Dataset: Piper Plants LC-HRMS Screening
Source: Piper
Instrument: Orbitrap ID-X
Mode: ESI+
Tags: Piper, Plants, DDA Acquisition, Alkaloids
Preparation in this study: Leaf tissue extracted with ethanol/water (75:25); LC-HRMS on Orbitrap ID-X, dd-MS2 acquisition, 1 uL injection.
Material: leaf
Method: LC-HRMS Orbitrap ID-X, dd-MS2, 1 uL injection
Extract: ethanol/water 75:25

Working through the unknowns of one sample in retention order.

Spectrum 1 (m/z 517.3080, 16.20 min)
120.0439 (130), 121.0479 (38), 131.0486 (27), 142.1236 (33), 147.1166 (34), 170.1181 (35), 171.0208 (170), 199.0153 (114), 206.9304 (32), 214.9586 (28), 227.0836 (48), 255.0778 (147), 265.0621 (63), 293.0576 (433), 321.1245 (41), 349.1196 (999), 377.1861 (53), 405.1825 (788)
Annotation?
Candidate ion formulas, none certain: C30H46O5P+, score 0.37.

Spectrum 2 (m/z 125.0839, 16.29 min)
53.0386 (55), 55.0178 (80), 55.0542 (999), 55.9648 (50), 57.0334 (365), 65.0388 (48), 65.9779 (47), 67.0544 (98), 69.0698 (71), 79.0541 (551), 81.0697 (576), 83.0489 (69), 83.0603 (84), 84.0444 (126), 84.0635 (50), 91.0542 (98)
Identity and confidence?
Fragments with one fitting formula: 84.0444 C4H6NO+, 83.0603 C4H7N2+, 83.0489 C5H7O+, 81.0697 C6H9+, 79.0541 C6H7+, 69.0698 C5H9+, 67.0544 C5H7+, 57.0334 C3H5O+, 55.0542 C4H7+, 55.0178 C3H3O+, 53.0386 C4H5+.

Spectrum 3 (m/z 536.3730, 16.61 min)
79.0540 (33), 81.0697 (999, C6H9+), 95.0853 (96, C7H11+), 105.0698 (21), 109.1010 (43, C8H13+), 119.0855 (38), 121.1009 (23), 123.1168 (24), 137.1325 (353, C10H17+), 147.1165 (40), 161.1326 (51, C12H17+), 203.1796 (402, C15H23+), 204.1874 (183, C15H24+•), 282.2799 (81)
Annotation?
Best ion formula, uncertain: C34H50NO4+. Estimated probability 0.51.

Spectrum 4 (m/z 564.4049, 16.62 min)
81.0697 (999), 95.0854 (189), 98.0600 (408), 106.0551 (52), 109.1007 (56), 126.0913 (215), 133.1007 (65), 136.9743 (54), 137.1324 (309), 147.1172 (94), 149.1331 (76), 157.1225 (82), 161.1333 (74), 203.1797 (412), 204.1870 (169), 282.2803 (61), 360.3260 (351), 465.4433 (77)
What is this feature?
Fragments with one fitting formula: 157.1225 C9H17O2+, 137.1324 C10H17+, 133.1007 C10H13+, 126.0913 C7H12NO+, 109.1007 C8H13+, 98.0600 C5H8NO+, 95.0854 C7H11+, 81.0697 C6H9+.

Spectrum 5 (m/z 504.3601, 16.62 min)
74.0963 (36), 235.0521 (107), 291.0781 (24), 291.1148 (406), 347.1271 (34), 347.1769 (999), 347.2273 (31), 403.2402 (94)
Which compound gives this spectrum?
Candidate ion formulas, none certain: C30H51NO3P+, score 0.23.

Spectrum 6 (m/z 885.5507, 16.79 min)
473.1986 (47), 474.2039 (56), 475.2108 (37), 519.2389 (67, C32H31N4O3+), 533.2199 (54), 534.2233 (63), 545.2198 (90), 546.2230 (155), 547.2349 (999), 548.2385 (76), 574.2214 (25), 575.2282 (26), 579.2613 (168), 605.2412 (32), 606.2474 (281, C35H34N4O6+•), 607.2556 (547, C35H35N4O6+), 857.5551 (24)
Annotation?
[M+H]+ of C55H72N4O6; a weak lead is Pheophytin-b, C=Cc1c(C)c2cc3nc(c4c5[nH]c(cc6nc(cc1[nH]2)C(C=O)=C6CC)c(C)c5C(=O)C4C(=O)OC)C(CCC(=O)OCC=C(C)CCCC(C)CCCC(C)CCCC(C)C)C3C or something close to it. Class: Tetrapyrroles and derivatives. Estimated probability 0.64.
Candidates for C55H72N4O6 [M+H]+, with the chance of each: 0.64 Pheophytin-b, C=Cc1c(C)c2cc3nc(c4c5[nH]c(cc6nc(cc1[nH]2)C(C=O)=C6CC)c(C)c5C(=O)C4C(=O)OC)C(CCC(=O)OCC=C(C)CCCC(C)CCCC(C)CCCC(C)C)C3C | 0.36 something else

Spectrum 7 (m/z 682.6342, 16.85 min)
81.0695 (138, C6H9+), 83.0853 (67, C6H11+), 90.0546 (62, C3H8NO2+), 93.0698 (61, C7H9+), 95.0853 (168, C7H11+), 97.1008 (69, C7H13+), 109.1009 (112, C8H13+), 119.0851 (97, C9H11+), 133.1008 (114, C10H13+), 245.2264 (97, C18H29+), 250.2532 (101, C17H32N+), 262.2531 (999, C18H32N+), 263.2361 (65, C18H31O+), 280.2641 (710, C18H34NO+), 298.2749 (353), 496.2695 (66), 497.2735 (127), 646.6143 (77, C42H80NO3+ (loss of 2 H2O))
Which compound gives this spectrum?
A weak lead: Cer 42:1;O4, C42H83NO5, [M+H]+. Estimated probability 0.50.

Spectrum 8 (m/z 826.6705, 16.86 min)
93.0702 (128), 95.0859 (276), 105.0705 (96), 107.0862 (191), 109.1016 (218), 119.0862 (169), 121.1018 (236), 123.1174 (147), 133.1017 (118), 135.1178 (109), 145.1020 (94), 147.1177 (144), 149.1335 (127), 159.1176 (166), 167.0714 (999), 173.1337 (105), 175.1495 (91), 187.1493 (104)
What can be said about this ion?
Fragments with one fitting formula: 109.1016 C8H13+, 95.0859 C7H11+, 93.0702 C7H9+.
